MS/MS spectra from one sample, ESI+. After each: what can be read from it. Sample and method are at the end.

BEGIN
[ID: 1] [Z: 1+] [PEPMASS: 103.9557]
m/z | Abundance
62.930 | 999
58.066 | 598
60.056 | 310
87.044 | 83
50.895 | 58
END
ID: No confident match or formula. Elutes at 247 s.

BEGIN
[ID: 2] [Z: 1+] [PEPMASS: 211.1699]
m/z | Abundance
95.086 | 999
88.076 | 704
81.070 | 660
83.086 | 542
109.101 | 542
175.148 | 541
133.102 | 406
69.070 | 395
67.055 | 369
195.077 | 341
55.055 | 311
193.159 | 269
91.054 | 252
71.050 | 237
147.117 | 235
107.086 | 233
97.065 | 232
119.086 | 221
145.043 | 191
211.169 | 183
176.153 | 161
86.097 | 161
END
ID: Neutral losses: H2O to 193.159, 2 H2O to 175.148. Fragments with one fitting formula: 109.101 C8H13+, 107.086 C8H11+, 97.065 C6H9O+, 95.086 C7H11+, 83.086 C6H11+, 81.070 C6H9+, 71.050 C4H7O+, 69.070 C5H9+, 67.055 C5H7+, 55.055 C4H7+. Elutes at 248 s.

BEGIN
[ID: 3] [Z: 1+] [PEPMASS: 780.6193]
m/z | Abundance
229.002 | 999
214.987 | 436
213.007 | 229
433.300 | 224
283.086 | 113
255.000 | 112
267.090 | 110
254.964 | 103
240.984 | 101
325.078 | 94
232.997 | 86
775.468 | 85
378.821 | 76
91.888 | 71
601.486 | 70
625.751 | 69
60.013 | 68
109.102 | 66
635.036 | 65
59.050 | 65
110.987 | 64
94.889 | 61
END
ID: Fragments with one fitting formula: 109.102 C8H13+, 59.050 C3H7O+. Elutes at 474 s.

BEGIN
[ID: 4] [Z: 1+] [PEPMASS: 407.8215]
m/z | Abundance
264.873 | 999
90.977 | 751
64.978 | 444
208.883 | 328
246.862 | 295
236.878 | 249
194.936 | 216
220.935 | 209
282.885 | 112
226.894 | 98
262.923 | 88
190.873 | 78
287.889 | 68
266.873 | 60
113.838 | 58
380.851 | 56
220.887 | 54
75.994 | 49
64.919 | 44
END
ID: Likely inorganic or metal-containing ion. Confidence 0.65. Elutes at 507 s.

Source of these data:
Mass spectrometer: Q Exactive
Run type: blank
Method: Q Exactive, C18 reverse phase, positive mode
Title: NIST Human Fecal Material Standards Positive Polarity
